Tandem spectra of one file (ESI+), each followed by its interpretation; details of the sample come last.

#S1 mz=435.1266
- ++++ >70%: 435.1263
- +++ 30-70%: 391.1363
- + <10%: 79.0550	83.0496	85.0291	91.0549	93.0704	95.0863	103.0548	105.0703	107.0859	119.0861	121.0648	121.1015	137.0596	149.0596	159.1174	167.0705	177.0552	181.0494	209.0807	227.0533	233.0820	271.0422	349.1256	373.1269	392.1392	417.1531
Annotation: Precursor loses CO2 to 391.1363. Formula candidates: C25H23O5S+, score 0.82. Assuming C25H23O5S+: main product ions: 391.1363 C24H23O3S+, 349.1256 C22H21O2S+, 271.0422 C15H11O3S+, 233.0820 C13H13O4+, 227.0533 C14H11OS+, 181.0494 C9H9O4+, 167.0705 C9H11O3+. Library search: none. CE 27.5.

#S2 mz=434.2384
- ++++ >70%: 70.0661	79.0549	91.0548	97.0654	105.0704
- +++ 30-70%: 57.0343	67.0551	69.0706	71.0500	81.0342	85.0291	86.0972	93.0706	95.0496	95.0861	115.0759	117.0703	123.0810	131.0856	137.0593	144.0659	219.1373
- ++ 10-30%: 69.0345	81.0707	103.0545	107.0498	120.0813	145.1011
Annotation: Tentative composition C20H36NO9+. Estimated probability 0.58. CE 27.5.
Peak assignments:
  145.1011: C11H13+
  144.0659: C6H10NO3+
  137.0593: C8H9O2+
  131.0856: C10H11+
  123.0810: C8H11O+
  120.0813: C8H10N+
  117.0703: C9H9+
  115.0759: C6H11O2+
  107.0498: C7H7O+
  105.0704: C8H9+
  103.0545: C8H7+
  97.0654: C6H9O+
  95.0861: C7H11+
  95.0496: C6H7O+
  93.0706: C7H9+
  91.0548: C7H7+
  86.0972: C5H12N+
  85.0291: C4H5O2+
  81.0707: C6H9+
  81.0342: C5H5O+
  79.0549: C6H7+
  71.0500: C4H7O+
  70.0661: C4H8N+
  69.0706: C5H9+
  69.0345: C4H5O+
  67.0551: C5H7+
  57.0343: C3H5O+

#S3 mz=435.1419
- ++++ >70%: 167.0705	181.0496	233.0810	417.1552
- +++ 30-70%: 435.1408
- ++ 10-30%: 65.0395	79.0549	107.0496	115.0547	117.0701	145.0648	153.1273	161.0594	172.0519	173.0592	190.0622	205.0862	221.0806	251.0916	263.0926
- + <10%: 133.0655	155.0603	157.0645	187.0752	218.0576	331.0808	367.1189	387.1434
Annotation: Small ions: 153.1273 C10H17O+, 145.0648 C10H9O+, 117.0701 C9H9+, 115.0547 C9H7+, 107.0496 C7H7O+, 79.0549 C6H7+. No confident formula. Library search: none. CE 27.5.

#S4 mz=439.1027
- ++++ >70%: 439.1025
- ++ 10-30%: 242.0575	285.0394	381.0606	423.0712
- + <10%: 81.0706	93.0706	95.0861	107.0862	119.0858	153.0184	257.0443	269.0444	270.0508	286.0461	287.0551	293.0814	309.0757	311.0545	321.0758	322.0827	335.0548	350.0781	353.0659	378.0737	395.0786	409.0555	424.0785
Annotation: Tentative composition C23H19O9+. Estimated probability 0.88. CE 27.5.
Peak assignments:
  439.1025: C23H19O9+ precursor
  423.0712: C22H15O9+ loss of CH4
  409.0555: C21H13O9+ loss of C2H6
  381.0606: C20H13O8+ loss of C3H6O
  378.0737: C21H14O7+•
  353.0659: C19H13O7+ loss of C4H6O2
  335.0548: C19H11O6+ loss of C4H8O3
  321.0758: C19H13O5+ loss of C4H6O4
  309.0757: C18H13O5+ loss of C5H6O4
  293.0814: C18H13O4+ loss of C5H6O5
  287.0551: C15H11O6+ loss of C8H8O3
  285.0394: C15H9O6+ loss of C8H10O3
  269.0444: C15H9O5+ loss of C8H10O4
  257.0443: C14H9O5+ loss of C9H10O4
  242.0575: C14H10O4+•
  153.0184: C7H5O4+
  119.0858: C9H11+
  107.0862: C8H11+
  95.0861: C7H11+
  93.0706: C7H9+
  81.0706: C6H9+

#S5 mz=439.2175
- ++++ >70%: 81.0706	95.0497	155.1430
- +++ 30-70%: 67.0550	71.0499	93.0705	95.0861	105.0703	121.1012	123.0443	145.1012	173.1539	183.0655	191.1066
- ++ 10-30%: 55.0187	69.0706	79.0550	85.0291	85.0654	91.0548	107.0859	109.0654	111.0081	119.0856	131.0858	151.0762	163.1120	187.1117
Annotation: Formula candidates: C19H35O11+, score 0.85. Top candidate: [M+H]+ of C19H34O11. Assuming C19H35O11+: fragments: 191.1066 C12H15O2+, 187.1117 C13H15O+, 183.0655 C9H11O4+, 173.1539 C10H21O2+, 163.1120 C11H15O+, 155.1430 C10H19O+, 151.0762 C9H11O2+, 145.1012 C11H13+, 131.0858 C10H11+, 123.0443 C7H7O2+, 121.1012 C9H13+, 119.0856 C9H11+, 111.0081 C5H3O3+, 109.0654 C7H9O+, 107.0859 C8H11+, 105.0703 C8H9+, 95.0861 C7H11+, 95.0497 C6H7O+, 93.0705 C7H9+, 91.0548 C7H7+, 85.0654 C5H9O+, 85.0291 C4H5O2+, 81.0706 C6H9+, 79.0550 C6H7+, 71.0499 C4H7O+, 69.0706 C5H9+, 67.0550 C5H7+, 55.0187 C3H3O+. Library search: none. CE 27.5.

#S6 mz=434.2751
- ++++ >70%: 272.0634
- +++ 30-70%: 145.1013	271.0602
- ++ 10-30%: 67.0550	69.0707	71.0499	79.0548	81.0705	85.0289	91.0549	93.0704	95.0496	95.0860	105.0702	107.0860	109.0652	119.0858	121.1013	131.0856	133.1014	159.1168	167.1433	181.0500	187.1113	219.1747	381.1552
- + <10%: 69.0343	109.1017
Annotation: Ion C21H40NO8+, likely [M+NH4]+ of C21H36O8; structure open. Estimated probability 0.99. CE 27.5.
Peak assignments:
  219.1747: C15H23O+
  187.1113: C13H15O+
  181.0500: C9H9O4+
  167.1433: C11H19O+
  159.1168: C12H15+
  145.1013: C11H13+
  133.1014: C10H13+
  131.0856: C10H11+
  121.1013: C9H13+
  119.0858: C9H11+
  109.1017: C8H13+
  109.0652: C7H9O+
  107.0860: C8H11+
  105.0702: C8H9+
  95.0860: C7H11+
  95.0496: C6H7O+
  93.0704: C7H9+
  91.0549: C7H7+
  85.0289: C4H5O2+
  81.0705: C6H9+
  79.0548: C6H7+
  71.0499: C4H7O+
  69.0707: C5H9+
  69.0343: C4H5O+
  67.0550: C5H7+

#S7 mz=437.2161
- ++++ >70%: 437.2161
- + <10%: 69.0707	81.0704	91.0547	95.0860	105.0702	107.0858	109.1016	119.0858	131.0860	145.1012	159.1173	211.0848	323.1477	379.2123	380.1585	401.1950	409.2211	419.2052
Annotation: Precursor loses H2O to 419.2052, CO to 409.2211, 2 H2O to 401.1950. Small ions: 159.1173 C12H15+, 145.1012 C11H13+, 131.0860 C10H11+, 119.0858 C9H11+, 109.1016 C8H13+, 107.0858 C8H11+, 105.0702 C8H9+, 95.0860 C7H11+, 91.0547 C7H7+, 81.0704 C6H9+. Formula candidates: C22H30N4NaO4+, score 0.16. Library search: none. CE 27.5.

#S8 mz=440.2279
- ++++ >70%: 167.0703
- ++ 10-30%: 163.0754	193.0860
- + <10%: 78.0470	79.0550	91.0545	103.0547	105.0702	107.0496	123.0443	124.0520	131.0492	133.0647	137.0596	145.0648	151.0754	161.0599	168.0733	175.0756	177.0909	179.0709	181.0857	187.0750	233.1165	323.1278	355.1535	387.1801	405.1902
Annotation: [M+NH4]+ of C22H30O8; best candidate, uncertain: 5,5'-Dimethoxysecoisolariciresinol, COc1cc(CC(CO)C(CO)Cc2cc(OC)c(O)c(OC)c2)cc(OC)c1O. Estimated probability 0.53. CE 27.5.
Peak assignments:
  387.1801: C22H27O6+ loss of 2 H2O + NH3
  193.0860: C11H13O3+
  181.0857: C10H13O3+
  167.0703: C9H11O3+
  163.0754: C10H11O2+
  161.0599: C10H9O2+
  133.0647: C9H9O+
  131.0492: C9H7O+
  123.0443: C7H7O2+
  107.0496: C7H7O+
  105.0702: C8H9+
  79.0550: C6H7+
Possible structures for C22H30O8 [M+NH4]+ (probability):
  5,5'-Dimethoxysecoisolariciresinol, COc1cc(CC(CO)C(CO)Cc2cc(OC)c(O)c(OC)c2)cc(OC)c1O 53%
  something else 47%

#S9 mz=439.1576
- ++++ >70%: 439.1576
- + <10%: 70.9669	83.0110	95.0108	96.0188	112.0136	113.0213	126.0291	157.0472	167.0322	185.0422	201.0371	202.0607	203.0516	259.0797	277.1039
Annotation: [M+Na]+ of C19H28O10; a weak lead is COc1cc(C=CCO)ccc1OC(CO)COC1OC(CO)C(O)C(O)C1O or something close to it. Estimated probability 0.51. CE 27.5.
Peak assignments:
  439.1576: C19H28NaO10+ precursor
  259.0797: C9H16NaO7+ loss of C10H12O3
  202.0607: C10H11NaO3+•
  201.0371: C6H10NaO6+
  185.0422: C6H10NaO5+
  167.0322: C6H8NaO4+
  157.0472: C5H10NaO4+
  113.0213: C3H6NaO3+
  95.0108: C3H4NaO2+
  83.0110: C2H4NaO2+
Possible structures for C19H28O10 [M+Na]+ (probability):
  COc1cc(C=CCO)ccc1OC(CO)COC1OC(CO)C(O)C(O)C1O 40%
  something else 60%

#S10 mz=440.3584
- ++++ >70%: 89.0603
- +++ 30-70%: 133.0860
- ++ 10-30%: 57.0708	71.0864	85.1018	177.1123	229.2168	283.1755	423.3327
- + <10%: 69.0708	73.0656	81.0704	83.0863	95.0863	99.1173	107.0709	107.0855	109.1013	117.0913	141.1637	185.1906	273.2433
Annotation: [M+NH4]+ of C22H46O7; a weak lead is CCCCCCCCCCOCCOCCOCCOCCOCCOCCO or something close to it. Estimated probability 0.64. CE 27.5.
Peak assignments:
  423.3327: C22H47O7+ loss of NH3
  283.1755: C12H27O7+ loss of C10H23N
  229.2168: C14H29O2+
  177.1123: C8H17O4+
  141.1637: C10H21+
  133.0860: C6H13O3+
  89.0603: C4H9O2+
  85.1018: C6H13+
  83.0863: C6H11+
  73.0656: C4H9O+
  71.0864: C5H11+
  57.0708: C4H9+
Possible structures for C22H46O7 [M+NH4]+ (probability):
  CCCCCCCCCCOCCOCCOCCOCCOCCOCCO 64%
  CC(C)CCCCCCCOCCOCCOCCOCCOCCOCCO 6%
  something else 30%

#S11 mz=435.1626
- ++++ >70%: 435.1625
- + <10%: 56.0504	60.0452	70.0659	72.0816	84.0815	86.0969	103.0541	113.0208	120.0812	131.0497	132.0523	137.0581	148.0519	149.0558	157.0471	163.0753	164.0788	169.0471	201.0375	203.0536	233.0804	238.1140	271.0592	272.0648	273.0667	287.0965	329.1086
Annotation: Small ions: 120.0812 C8H10N+, 103.0541 C8H7+, 86.0969 C5H12N+, 84.0815 C5H10N+. Possible markers: 120.0812 (phenylalanine immonium), 86.0969 (leucine or isoleucine immonium), 84.0815 (lysine or pipecolate immonium). No confident formula. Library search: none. CE 27.5.

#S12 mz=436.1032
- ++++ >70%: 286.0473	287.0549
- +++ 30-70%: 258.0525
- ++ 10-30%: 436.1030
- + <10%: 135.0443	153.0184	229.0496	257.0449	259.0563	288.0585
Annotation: Formula candidates: C23H18NO8+, score 0.86. Assuming C23H18NO8+: main product ions: 287.0549 C15H11O6+, 153.0184 C7H5O4+. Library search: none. CE 27.5.

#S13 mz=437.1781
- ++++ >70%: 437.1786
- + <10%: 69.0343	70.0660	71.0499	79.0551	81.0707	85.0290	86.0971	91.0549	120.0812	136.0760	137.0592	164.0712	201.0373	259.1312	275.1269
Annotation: Precursor loses C6H10O5 to 275.1269. Small ions: 136.0760 C8H10NO+, 120.0812 C8H10N+, 91.0549 C7H7+, 86.0971 C5H12N+, 85.0290 C4H5O2+. Possible markers: 136.0760 (tyrosine immonium), 91.0549 (benzyl or tropylium), 86.0971 (leucine or isoleucine immonium). No confident formula. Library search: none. CE 27.5.

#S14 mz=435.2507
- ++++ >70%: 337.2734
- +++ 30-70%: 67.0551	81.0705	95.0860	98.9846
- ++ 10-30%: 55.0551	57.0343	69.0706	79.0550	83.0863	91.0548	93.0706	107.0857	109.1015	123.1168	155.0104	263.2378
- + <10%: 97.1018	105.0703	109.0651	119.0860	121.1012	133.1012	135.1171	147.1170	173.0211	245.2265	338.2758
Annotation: Ion formula C21H40O7P+; adduct and structure open. Class: Glycerophospholipids. Estimated probability 1.00. CE 27.5.
Peak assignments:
  263.2378: C18H31O+ loss of C3H9O6P
  245.2265: C18H29+ loss of C3H11O7P
  173.0211: C3H10O6P+
  155.0104: C3H8O5P+
  147.1170: C11H15+
  135.1171: C10H15+
  133.1012: C10H13+
  123.1168: C9H15+
  121.1012: C9H13+
  119.0860: C9H11+
  109.1015: C8H13+
  109.0651: C7H9O+
  107.0857: C8H11+
  105.0703: C8H9+
  98.9846: H4O4P+
  97.1018: C7H13+
  95.0860: C7H11+
  93.0706: C7H9+
  91.0548: C7H7+
  83.0863: C6H11+
  81.0705: C6H9+
  79.0550: C6H7+
  69.0706: C5H9+
  67.0551: C5H7+
  57.0343: C3H5O+
  55.0551: C4H7+

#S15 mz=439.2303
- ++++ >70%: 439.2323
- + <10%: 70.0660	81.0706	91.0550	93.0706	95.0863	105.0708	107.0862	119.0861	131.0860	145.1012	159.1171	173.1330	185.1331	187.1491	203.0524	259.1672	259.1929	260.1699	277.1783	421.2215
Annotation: Precursor loses H2O to 421.2215, C6H10O5 to 277.1783, C6H12O6 to 259.1672. Small ions: 173.1330 C13H17+, 159.1171 C12H15+, 145.1012 C11H13+, 131.0860 C10H11+, 119.0861 C9H11+, 107.0862 C8H11+, 93.0706 C7H9+. No confident formula. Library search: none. CE 27.5.

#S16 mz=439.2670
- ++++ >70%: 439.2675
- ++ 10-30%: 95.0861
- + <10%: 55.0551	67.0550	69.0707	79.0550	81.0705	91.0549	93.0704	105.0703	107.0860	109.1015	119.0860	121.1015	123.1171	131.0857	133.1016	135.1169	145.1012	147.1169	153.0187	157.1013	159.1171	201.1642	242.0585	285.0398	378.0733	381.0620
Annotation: Formula candidates: C28H39O2S+, score 0.62; C22H40NaO7+, score 0.09. Assuming C28H39O2S+: fragment formulas: 201.1642 C15H21+, 159.1171 C12H15+, 157.1013 C12H13+, 147.1169 C11H15+, 145.1012 C11H13+, 135.1169 C10H15+, 133.1016 C10H13+, 131.0857 C10H11+, 123.1171 C9H15+, 121.1015 C9H13+, 119.0860 C9H11+, 109.1015 C8H13+, 107.0860 C8H11+, 105.0703 C8H9+, 95.0861 C7H11+, 93.0704 C7H9+, 91.0549 C7H7+, 81.0705 C6H9+, 79.0550 C6H7+, 69.0707 C5H9+, 67.0550 C5H7+, 55.0551 C4H7+. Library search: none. CE 27.5.

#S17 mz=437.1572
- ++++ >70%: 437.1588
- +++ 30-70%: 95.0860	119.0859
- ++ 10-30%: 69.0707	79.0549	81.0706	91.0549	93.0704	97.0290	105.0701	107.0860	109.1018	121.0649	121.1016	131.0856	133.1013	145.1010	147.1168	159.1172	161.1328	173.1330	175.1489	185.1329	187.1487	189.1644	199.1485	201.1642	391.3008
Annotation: Small ions: 173.1330 C13H17+, 161.1328 C12H17+, 159.1172 C12H15+, 147.1168 C11H15+, 145.1010 C11H13+, 133.1013 C10H13+, 131.0856 C10H11+, 121.1016 C9H13+, 121.0649 C8H9O+, 119.0859 C9H11+, 109.1018 C8H13+, 107.0860 C8H11+, 105.0701 C8H9+, 97.0290 C5H5O2+, 95.0860 C7H11+, 93.0704 C7H9+, 91.0549 C7H7+, 81.0706 C6H9+, 79.0549 C6H7+. Possible markers: 91.0549 (benzyl or tropylium). Formula candidates: C18H30O10P+, score 0.50; C23H26NaO7+, score 0.25. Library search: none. CE 27.5.

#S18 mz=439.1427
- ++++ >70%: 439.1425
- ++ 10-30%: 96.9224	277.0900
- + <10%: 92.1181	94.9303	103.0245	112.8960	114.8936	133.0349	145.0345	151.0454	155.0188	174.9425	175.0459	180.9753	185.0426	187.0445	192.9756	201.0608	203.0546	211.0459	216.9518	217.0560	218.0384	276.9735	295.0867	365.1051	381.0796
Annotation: Tentative composition C15H28NaO13+. CE 27.5.

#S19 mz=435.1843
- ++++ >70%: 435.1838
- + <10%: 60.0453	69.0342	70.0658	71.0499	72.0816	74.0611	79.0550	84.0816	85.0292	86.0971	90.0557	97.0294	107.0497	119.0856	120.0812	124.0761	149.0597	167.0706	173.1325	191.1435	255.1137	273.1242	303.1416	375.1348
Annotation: Precursor loses C5H8O4 to 303.1416. Small ions: 173.1325 C13H17+, 124.0761 C7H10NO+, 120.0812 C8H10N+, 119.0856 C9H11+, 107.0497 C7H7O+, 90.0557 C3H8NO2+, 86.0971 C5H12N+, 70.0658 C4H8N+. Possible markers: 120.0812 (phenylalanine immonium), 86.0971 (leucine or isoleucine immonium), 70.0658 (proline immonium). No confident formula. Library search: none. CE 27.5.

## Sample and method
Species named by the depositors: Platycodon grandiflorus
Mass spectrometer: Q Exactive
Study: Reference metabolome of Platycodon grandiflorus, several tissues, redundant spectra removed
